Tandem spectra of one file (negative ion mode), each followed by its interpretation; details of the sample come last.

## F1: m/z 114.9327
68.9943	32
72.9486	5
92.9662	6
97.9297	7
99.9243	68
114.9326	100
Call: Reads as inorganic or metal-containing ion. A better scan would help confirm this. Estimated probability 0.78. Observed at 658 s. CE 21.5.

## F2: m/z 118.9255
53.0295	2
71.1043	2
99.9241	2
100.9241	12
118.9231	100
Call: Reads as inorganic or metal-containing ion. Estimated probability 0.65. The spectrum may be mixed. Observed at 672 s. CE 21.5.

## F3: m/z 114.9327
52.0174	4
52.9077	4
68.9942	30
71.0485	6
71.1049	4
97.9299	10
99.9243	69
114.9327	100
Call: Reads as inorganic or metal-containing ion. A better scan would help confirm this. Estimated probability 0.78. Observed at 669 s. CE 21.5.

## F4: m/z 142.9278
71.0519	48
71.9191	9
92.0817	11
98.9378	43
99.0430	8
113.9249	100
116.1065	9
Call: Reads as inorganic or metal-containing ion. A better scan would help confirm this. Estimated probability 0.78. Observed at 673 s. CE 21.5.

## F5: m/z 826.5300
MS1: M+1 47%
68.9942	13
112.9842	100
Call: Composition C42H77NNaO13-; not identified further. This ion alone may not settle the call. Observed at 664 s. CE 21.5.

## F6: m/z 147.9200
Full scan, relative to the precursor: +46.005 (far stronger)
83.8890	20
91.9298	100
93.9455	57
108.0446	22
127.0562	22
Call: Reads as inorganic or metal-containing ion. Estimated probability 0.65. Observed at 662 s. CE 21.5.

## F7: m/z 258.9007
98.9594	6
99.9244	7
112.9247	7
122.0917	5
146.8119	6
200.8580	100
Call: Reads as inorganic or metal-containing ion. Estimated probability 0.65. Observed at 663 s. CE 21.5.

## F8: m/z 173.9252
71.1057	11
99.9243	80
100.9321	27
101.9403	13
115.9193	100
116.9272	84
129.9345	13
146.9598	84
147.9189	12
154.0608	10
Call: Reads as inorganic or metal-containing ion. Estimated probability 0.80. Observed at 665 s. CE 21.5.

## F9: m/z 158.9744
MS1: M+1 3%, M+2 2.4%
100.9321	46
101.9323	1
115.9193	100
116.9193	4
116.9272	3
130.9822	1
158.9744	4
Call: Reads as inorganic or metal-containing ion. Estimated probability 0.80. Observed at 658 s. CE 21.5.

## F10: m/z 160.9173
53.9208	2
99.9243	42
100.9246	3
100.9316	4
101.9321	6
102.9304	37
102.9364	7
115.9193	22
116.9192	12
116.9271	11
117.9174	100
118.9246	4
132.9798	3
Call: Reads as inorganic or metal-containing ion. Estimated probability 0.80. The spectrum may be mixed. Observed at 665 s. CE 21.5.

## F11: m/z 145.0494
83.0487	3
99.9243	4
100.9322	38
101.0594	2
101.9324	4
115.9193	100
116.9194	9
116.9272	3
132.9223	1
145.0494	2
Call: Reads as inorganic or metal-containing ion. Estimated probability 0.80. The spectrum may be mixed. Observed at 675 s. CE 21.5.

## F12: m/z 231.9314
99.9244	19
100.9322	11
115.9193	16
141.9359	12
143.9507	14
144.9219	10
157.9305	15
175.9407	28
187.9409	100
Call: Reads as inorganic or metal-containing ion. Estimated probability 0.80. Observed at 667 s. CE 21.5.

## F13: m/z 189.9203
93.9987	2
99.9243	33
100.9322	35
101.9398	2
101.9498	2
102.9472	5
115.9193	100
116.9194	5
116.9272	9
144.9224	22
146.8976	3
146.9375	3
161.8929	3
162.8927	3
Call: Reads as inorganic or metal-containing ion. Estimated probability 0.80. Observed at 672 s. CE 21.5.

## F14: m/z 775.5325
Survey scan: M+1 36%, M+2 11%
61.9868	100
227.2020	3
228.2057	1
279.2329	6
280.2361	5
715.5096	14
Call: Composition C41H77NO10P-; not identified further. What was isolated is the M+1 isotope of that ion. Observed at 659 s. CE 21.5.

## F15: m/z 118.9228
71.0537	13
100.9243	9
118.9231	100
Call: Reads as inorganic or metal-containing ion. A better scan would help confirm this. Estimated probability 0.78. The spectrum may be mixed. Observed at 662 s. CE 21.5.

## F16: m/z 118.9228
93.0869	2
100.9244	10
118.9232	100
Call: Reads as inorganic or metal-containing ion. A better scan would help confirm this. Estimated probability 0.78. The spectrum may be mixed. Observed at 673 s. CE 21.5.

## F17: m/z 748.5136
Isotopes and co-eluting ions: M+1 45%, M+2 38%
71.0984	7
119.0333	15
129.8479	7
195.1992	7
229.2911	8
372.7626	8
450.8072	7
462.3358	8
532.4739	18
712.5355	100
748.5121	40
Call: Likely the lipid HexCer 34:2;O3 (C40H75NO9, [M+Cl]-). A better scan would help confirm this. Estimated probability 0.82. Observed at 659 s. CE 21.5.
Fragment ions: 462.3358: C25H49ClNO4-; 532.4739: C34H62NO3-; 712.5355: C40H74NO9- (HCl lost); 748.5121: C40H75ClNO9- (precursor)

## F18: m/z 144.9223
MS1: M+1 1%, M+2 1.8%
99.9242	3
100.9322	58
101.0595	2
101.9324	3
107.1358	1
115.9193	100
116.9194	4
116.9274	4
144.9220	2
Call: Reads as inorganic or metal-containing ion. Estimated probability 0.80. Observed at 668 s. CE 21.5.

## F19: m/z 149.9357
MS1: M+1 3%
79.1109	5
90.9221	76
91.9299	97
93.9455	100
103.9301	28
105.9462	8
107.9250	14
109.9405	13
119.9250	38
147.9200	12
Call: Reads as inorganic or metal-containing ion. Estimated probability 0.80. Observed at 662 s. CE 21.5.

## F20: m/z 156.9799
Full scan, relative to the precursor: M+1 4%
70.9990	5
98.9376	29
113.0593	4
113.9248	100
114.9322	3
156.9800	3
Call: Reads as inorganic or metal-containing ion. Estimated probability 0.80. Observed at 665 s. CE 21.5.

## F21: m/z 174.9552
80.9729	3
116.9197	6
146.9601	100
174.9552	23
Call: Reads as inorganic or metal-containing ion. A better scan would help confirm this. Estimated probability 0.78. Observed at 675 s. CE 21.5.

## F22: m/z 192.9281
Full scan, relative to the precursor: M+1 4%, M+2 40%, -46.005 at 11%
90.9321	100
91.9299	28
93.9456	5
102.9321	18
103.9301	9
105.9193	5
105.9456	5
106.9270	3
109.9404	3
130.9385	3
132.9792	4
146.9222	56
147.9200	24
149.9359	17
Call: Reads as inorganic or metal-containing ion. Estimated probability 0.80. Observed at 671 s. CE 21.5.

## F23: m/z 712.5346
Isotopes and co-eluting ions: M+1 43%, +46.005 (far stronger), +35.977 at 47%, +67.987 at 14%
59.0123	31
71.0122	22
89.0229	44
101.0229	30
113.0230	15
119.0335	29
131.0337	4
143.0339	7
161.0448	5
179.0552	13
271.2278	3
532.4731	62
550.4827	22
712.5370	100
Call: Composition C40H74NO9-; not identified further. Observed at 657 s. CE 21.5.

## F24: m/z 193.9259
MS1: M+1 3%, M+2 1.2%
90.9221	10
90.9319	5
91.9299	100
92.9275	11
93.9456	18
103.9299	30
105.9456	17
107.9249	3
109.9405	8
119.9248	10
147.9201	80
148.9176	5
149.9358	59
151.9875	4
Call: Reads as inorganic or metal-containing ion. Estimated probability 0.80. Observed at 671 s. CE 21.5.

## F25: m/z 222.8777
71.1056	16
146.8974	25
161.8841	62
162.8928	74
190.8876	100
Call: Reads as inorganic or metal-containing ion. Estimated probability 0.80. Observed at 670 s. CE 21.5.

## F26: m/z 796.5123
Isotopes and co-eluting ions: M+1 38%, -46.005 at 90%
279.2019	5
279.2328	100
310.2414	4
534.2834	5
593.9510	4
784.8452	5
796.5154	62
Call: Tentative composition C43H75NO10P-. Estimated probability 0.51. Observed at 673 s. CE 21.5.
Fragment ions: 279.2328: C18H31O2-; 534.2834: C25H45NO9P-; 796.5154: C43H75NO10P- (precursor)

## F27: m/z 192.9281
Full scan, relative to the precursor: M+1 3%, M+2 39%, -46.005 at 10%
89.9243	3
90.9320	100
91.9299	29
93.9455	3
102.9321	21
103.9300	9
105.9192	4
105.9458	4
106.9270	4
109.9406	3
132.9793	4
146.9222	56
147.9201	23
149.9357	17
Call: Reads as inorganic or metal-containing ion. Estimated probability 0.80. Observed at 661 s. CE 21.5.

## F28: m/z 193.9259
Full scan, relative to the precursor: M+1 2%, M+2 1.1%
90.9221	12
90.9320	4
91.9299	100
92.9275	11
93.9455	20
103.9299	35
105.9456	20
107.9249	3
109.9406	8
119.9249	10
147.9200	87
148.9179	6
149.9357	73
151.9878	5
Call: Reads as inorganic or metal-containing ion. Estimated probability 0.80. Observed at 661 s. CE 21.5.

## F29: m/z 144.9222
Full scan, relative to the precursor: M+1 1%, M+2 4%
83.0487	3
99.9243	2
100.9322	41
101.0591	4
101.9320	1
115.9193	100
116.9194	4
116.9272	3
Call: Reads as inorganic or metal-containing ion. Estimated probability 0.80. Observed at 658 s. CE 21.5.

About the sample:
Source: Solanum lycopersicum
Mass spectrometer: Thermo Q Exactive Plus Orbitrap
Preparation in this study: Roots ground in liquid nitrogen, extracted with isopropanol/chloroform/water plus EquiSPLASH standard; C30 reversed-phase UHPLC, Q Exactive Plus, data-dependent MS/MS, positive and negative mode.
Run details: extract: isopropanol/chloroform/methanol lipid extraction; method: C30 reversed phase, negative mode; treatment: control (no waterlogging); material: roots; strain: Moneymaker
Project: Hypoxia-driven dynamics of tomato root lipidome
